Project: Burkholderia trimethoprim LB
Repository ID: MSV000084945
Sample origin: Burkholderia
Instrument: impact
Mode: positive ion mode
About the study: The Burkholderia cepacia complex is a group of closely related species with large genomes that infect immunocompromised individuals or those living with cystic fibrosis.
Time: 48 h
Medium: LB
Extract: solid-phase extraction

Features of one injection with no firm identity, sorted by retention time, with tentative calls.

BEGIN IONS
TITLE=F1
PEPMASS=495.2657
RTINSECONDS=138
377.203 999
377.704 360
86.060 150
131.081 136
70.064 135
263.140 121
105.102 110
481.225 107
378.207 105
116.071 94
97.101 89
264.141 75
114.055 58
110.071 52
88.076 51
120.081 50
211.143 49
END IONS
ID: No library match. No formula scored well. By mass alone: 131.081 C5H11N2O2+, 120.081 C8H10N+, 116.071 C5H10NO2+, 114.055 C5H8NO2+, 105.102 C4H13N2O+, 97.101 C7H13+, 88.076 C4H10NO+, 86.060 C4H8NO+, 70.064 C4H8N+.

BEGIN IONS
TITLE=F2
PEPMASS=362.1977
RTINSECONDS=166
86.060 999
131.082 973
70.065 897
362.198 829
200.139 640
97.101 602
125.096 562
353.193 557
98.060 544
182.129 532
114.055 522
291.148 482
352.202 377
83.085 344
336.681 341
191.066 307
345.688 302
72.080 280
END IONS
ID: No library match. No formula scored well. By mass alone: 131.082 C5H11N2O2+, 114.055 C5H8NO2+, 97.101 C7H13+, 86.060 C4H8NO+, 83.085 C6H11+, 72.080 C4H10N+, 70.065 C4H8N+. Often a marker: 70.065 (proline immonium); isomers are possible.

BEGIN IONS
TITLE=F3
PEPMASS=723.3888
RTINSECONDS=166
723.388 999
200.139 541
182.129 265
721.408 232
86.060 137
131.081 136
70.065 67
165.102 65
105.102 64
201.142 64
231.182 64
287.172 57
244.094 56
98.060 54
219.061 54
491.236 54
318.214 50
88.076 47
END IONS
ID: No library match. No formula scored well. By mass alone: 131.081 C5H11N2O2+, 105.102 C4H13N2O+, 88.076 C4H10NO+, 86.060 C4H8NO+, 70.065 C4H8N+.

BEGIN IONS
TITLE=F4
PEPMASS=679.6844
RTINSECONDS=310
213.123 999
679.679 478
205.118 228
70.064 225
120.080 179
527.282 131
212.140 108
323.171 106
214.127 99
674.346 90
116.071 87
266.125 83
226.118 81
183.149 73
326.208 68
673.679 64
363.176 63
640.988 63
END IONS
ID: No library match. No formula scored well. By mass alone: 120.080 C8H10N+, 116.071 C5H10NO2+, 70.064 C4H8N+. Often a marker: 120.080 (phenylalanine immonium), 70.064 (proline immonium); isomers are possible.

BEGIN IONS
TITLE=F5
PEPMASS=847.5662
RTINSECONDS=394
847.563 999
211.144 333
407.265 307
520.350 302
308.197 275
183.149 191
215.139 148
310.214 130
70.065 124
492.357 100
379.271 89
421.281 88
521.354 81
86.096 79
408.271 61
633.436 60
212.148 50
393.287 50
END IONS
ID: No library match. No formula scored well. By mass alone: 86.096 C5H12N+, 70.065 C4H8N+. Often a marker: 86.096 (leucine or isoleucine immonium), 70.065 (proline immonium); isomers are possible.

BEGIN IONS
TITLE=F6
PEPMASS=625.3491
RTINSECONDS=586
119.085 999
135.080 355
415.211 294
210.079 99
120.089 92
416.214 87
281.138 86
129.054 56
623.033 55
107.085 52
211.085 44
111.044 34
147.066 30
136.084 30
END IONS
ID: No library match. Tentative formulas, best first: C35H49N2O8+, score 0.16. By mass alone: 135.080 C9H11O+, 119.085 C9H11+, 107.085 C8H11+.
